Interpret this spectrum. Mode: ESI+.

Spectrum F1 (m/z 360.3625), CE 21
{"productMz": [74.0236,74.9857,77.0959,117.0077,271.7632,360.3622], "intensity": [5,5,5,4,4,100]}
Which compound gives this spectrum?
Ion formula probably C25H46N+. Retention 5.1 min.

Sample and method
Organism or sample type: Homo sapiens; human cytomegalovirus
Instrument: Thermo Orbitrap Exploris 240
Study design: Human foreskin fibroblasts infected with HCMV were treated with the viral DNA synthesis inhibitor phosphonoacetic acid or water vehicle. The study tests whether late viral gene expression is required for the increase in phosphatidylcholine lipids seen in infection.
Dose: 100 ug/mL
Method: positive mode, reversed phase C18
Treatment: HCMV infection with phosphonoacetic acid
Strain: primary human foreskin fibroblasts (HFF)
Material: cultured primary fibroblast cells
Time: 72 hours post infection
Data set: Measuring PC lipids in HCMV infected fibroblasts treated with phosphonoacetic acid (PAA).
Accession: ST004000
